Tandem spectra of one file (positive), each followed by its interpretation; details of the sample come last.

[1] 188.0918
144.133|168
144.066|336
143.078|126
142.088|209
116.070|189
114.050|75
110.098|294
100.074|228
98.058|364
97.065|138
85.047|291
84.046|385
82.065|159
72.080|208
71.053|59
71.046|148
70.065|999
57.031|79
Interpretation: C8H14NO4+; most likely C8H13NO4 as [M+H]+. No structure assigned. (p = 0.78). Retention time: 6.0 min.
Peak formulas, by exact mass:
  144.066: C6H10NO3+
  116.070: C5H10NO2+
  110.098: C7H12N+
  100.074: C5H10NO+
  98.058: C5H8NO+
  97.065: C6H9O+
  84.046: C4H6NO+
  82.065: C5H8N+
  72.080: C4H10N+
  70.065: C4H8N+

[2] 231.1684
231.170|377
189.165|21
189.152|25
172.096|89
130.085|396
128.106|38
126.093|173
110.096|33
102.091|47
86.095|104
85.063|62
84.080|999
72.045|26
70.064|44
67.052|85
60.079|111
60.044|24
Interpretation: Likely (5-acetamido-5-carboxypentyl)-trimethylazanium, CC(=O)NC(CCCC[N+](C)(C)C)C(=O)O (C11H23N2O3, [M]+). Class: Carboxylic acids and derivatives. (p = 0.74). Retention time: 6.0 min.
Ranked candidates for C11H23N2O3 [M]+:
  (5-acetamido-5-carboxypentyl)-trimethylazanium, CC(=O)NC(CCCC[N+](C)(C)C)C(=O)O (74%)
  other (26%)
Peak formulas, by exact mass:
  231.170: precursor
  172.096: C8H14NO3+ (*CCCCC(NC(C)=O)C(=O)O)
  130.085: C6H12NO2+
  102.091: C5H12NO+
  86.095: C5H12N+
  85.063: C5H9O+
  84.080: C5H10N+
  70.064: C4H8N+
  60.079: C3H10N+ protonated trimethylamine

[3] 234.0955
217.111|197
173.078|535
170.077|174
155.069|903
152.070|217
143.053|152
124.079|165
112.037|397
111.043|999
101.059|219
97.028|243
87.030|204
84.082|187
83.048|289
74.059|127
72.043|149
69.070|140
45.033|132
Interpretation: Tentative composition C9H16NO6+. (p = 0.88). Retention time: 6.0 min.
Peak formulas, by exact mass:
  173.078: C8H13O4+
  155.069: C8H11O3+
  152.070: C8H10NO2+
  112.037: C5H6NO2+
  111.043: C6H7O2+
  101.059: C5H9O2+
  97.028: C5H5O2+
  84.082: C5H10N+
  83.048: C5H7O+
  74.059: C3H8NO+
  72.043: C3H6NO+
  69.070: C5H9+
  45.033: C2H5O+

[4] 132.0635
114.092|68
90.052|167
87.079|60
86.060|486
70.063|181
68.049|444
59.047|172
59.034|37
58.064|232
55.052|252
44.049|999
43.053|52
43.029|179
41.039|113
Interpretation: [M+H]+ of C5H9NO3; a weak lead is N-acetylalanine, CC(=O)NC(C)C(=O)O or something close to it. Class: Carboxylic acids and derivatives. (p = 0.51). Retention time: 6.0 min.
Ranked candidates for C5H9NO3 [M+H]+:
  N-acetylalanine, CC(=O)NC(C)C(=O)O (15%)
  other (85%)
Peak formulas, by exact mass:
  86.060: C4H8NO+
  70.063: C4H8N+
  68.049: C4H6N+
  59.047: C3H7O+
  58.064: C3H8N+
  44.049: C2H6N+
  43.053: C3H7+
  41.039: C3H5+

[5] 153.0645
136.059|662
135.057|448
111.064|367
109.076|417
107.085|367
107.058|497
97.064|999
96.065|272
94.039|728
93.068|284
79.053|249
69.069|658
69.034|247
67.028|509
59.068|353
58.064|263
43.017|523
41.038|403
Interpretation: Losses from the precursor: CO2 to 109.076. By mass alone: 109.076 C6H9N2+, 69.069 C5H9+, 67.028 C3H3N2+, 58.064 C3H8N+, 43.017 C2H3O+, 41.038 C3H5+. No formula scored well. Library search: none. Retention time: 6.0 min.

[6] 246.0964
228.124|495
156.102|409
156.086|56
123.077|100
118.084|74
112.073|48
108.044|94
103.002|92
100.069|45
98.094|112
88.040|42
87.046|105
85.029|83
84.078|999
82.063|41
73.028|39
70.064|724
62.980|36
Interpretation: Losses from the precursor: C6H8O6 to 70.064. By mass alone: 118.084 C5H12NO2+, 103.002 C3H3O4+, 85.029 C4H5O2+, 70.064 C4H8N+. Often a marker: 70.064 (proline immonium); isomers are possible. No formula scored well. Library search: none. Retention time: 6.0 min.

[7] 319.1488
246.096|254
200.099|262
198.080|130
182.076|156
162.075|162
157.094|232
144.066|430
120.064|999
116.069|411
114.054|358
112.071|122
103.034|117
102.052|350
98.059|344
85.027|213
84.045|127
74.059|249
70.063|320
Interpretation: Losses from the precursor: C8H13NO5 to 116.069. By mass alone: 120.064 C4H10NO3+, 116.069 C5H10NO2+, 102.052 C4H8NO2+, 84.045 C4H6NO+, 74.059 C3H8NO+, 70.063 C4H8N+. Often a marker: 70.063 (proline immonium); isomers are possible. No formula scored well. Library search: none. Retention time: 6.0 min.

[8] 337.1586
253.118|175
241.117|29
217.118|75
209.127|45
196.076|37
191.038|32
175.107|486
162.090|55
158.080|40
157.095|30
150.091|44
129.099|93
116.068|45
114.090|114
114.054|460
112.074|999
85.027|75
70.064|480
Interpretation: Losses from the precursor: C6H10O5 to 175.107. By mass alone: 70.064 C4H8N+. Often a marker: 70.064 (proline immonium); isomers are possible. Tentative formulas, best first: C13H25N2O8+ 0.30. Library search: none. Retention time: 6.0 min.

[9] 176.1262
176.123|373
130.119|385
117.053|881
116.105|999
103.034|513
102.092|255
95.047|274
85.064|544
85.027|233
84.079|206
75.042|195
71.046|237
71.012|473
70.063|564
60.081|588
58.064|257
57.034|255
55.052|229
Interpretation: C8H18NO3+; most likely C8H17NO3 as [M+H]+. No structure assigned. (p = 0.80). Retention time: 6.0 min.
Ranked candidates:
  beta-Desosamine, CC1CC(N(C)C)C(O)C(O)O1 as [M+H]+ (17%)
  (4-carboxy-3-hydroxybutyl)-trimethylazanium, C[N+](C)(C)CCC(O)CC(=O)O as [M]+ (3%)
  other (80%)
Peak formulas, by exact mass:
  117.053: C5H9O3+
  116.105: C6H14NO+
  102.092: C5H12NO+
  95.047: C6H7O+
  85.064: C5H9O+
  85.027: C4H5O2+
  84.079: C5H10N+
  75.042: C3H7O2+
  71.012: C3H3O2+
  70.063: C4H8N+
  60.081: C3H10N+
  58.064: C3H8N+
  57.034: C3H5O+

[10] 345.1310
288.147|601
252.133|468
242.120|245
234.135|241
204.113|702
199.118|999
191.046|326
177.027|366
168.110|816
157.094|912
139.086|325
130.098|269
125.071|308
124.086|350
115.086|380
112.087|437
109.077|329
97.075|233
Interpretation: Losses from the precursor: C2H8NO4P to 204.113. By mass alone: 115.086 C5H11N2O+, 109.077 C6H9N2+. No formula scored well. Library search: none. Retention time: 6.0 min.

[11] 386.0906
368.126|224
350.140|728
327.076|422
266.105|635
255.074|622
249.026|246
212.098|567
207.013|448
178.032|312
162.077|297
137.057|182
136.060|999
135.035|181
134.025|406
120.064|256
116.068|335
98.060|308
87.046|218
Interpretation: By mass alone: 120.064 C4H10NO3+, 116.068 C5H10NO2+. No formula scored well. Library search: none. Retention time: 6.0 min.

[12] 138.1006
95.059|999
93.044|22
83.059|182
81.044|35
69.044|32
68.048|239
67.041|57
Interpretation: Tentatively N-ethenyl-2-(1H-imidazol-5-yl)ethanamine, C=CNCCc1cnc[nH]1 (C7H11N3, [M+H]+). (p = 0.58). Retention time: 6.0 min.
Ranked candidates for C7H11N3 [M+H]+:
  N-ethenyl-2-(1H-imidazol-5-yl)ethanamine, C=CNCCc1cnc[nH]1 (58%)
  other (42%)
Peak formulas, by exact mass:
  95.059: C5H7N2+
  83.059: C4H7N2+
  68.048: C4H6N+

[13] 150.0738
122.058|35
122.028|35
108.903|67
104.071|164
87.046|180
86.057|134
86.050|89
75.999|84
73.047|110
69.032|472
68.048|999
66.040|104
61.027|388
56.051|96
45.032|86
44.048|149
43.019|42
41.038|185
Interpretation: C5H12NO4+; most likely C5H11NO4 as [M+H]+. No structure assigned. (p = 0.85). Retention time: 6.1 min.
Ranked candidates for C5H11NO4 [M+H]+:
  NC(CC(O)CO)C(=O)O (19%)
  5-aminocyclopentane-1,2,3,4-tetrol, NC1C(O)C(O)C(O)C1O (9%)
  piperidine-2,3,4,5-tetrol, OC1CNC(O)C(O)C1O (8%)
  other (64%)
Peak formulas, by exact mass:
  104.071: C4H10NO2+
  69.032: C4H5O+
  68.048: C4H6N+
  61.027: C2H5O2+
  45.032: C2H5O+
  44.048: C2H6N+
  43.019: C2H3O+
  41.038: C3H5+

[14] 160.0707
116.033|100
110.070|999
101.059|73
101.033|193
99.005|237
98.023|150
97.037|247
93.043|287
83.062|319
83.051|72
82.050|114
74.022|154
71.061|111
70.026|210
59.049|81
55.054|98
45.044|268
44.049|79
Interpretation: Tentative composition C5H10N3O3+. (p = 0.53). Retention time: 6.1 min.
Peak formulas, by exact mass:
  116.033: C4H6NO3+
  101.033: C3H5N2O2+
  98.023: C4H4NO2+
  97.037: C4H5N2O+
  83.062: C4H7N2+
  74.022: C2H4NO2+
  71.061: C3H7N2+
  59.049: C3H7O+
  55.054: C4H7+
  44.049: C2H6N+

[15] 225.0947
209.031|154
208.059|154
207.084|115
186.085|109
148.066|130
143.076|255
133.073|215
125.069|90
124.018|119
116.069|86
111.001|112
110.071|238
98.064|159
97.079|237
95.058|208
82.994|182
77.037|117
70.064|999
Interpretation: Losses from the precursor: H2O to 207.084. By mass alone: 116.069 C5H10NO2+, 70.064 C4H8N+. Often a marker: 70.064 (proline immonium); isomers are possible. No formula scored well. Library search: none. Retention time: 6.1 min.

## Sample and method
Preparation in this study: UPLC-QTOF-MS of vinegar, positive mode.
Study design: Metabolites in vinegar were profiled by UPLC-QTOF-MS.
Method: positive mode UPLC-QTOF
Run type: pooled QC
Study: Analysis of metabolites in vinegar using UPLC-Qtof-MS
Tags: vinegar
Accession: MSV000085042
